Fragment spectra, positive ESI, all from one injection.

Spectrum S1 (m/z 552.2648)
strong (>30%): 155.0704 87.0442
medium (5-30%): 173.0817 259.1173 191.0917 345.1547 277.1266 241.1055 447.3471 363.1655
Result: By mass alone: 155.0704 C8H11O3+, 87.0442 C4H7O2+. Eluted at 8.1 min.

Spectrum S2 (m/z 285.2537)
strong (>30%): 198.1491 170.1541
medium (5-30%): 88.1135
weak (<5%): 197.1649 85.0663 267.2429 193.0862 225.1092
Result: By mass alone: 170.1541 C10H20NO+. Eluted at 8.1 min.

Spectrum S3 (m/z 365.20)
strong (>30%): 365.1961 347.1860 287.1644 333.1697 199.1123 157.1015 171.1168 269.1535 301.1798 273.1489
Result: Likely calcium adduct ion: CaC16H36NO3Cl+. Eluted at 8.2 min.

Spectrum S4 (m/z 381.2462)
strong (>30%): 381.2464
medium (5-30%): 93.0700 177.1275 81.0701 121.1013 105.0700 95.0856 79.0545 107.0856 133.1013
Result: By mass alone: 133.1013 C10H13+, 121.1013 C9H13+, 107.0856 C8H11+, 105.0700 C8H9+, 95.0856 C7H11+, 93.0700 C7H9+, 81.0701 C6H9+, 79.0545 C6H7+. Eluted at 8.2 min.

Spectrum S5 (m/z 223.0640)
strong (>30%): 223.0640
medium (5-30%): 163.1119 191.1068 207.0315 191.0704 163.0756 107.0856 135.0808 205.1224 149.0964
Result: By mass alone: 135.0808 C9H11O+, 107.0856 C8H11+. Eluted at 8.1 min.

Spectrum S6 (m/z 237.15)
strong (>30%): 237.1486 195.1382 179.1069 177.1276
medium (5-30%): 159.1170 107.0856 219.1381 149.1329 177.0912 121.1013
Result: By mass alone: 159.1170 C12H15+, 149.1329 C11H17+, 121.1013 C9H13+, 107.0856 C8H11+. Eluted at 8.3 min.

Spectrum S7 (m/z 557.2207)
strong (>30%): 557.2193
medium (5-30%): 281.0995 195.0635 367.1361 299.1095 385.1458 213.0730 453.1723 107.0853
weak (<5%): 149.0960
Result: By mass alone: 149.0960 C10H13O+, 107.0853 C8H11+. Eluted at 8.1 min.

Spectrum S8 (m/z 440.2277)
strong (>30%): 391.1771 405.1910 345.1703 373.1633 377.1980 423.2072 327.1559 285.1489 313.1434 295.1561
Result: No annotation. Eluted at 8.3 min.

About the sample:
Source given for the study: environmental samples
Instrument: Q Exactive
Preparation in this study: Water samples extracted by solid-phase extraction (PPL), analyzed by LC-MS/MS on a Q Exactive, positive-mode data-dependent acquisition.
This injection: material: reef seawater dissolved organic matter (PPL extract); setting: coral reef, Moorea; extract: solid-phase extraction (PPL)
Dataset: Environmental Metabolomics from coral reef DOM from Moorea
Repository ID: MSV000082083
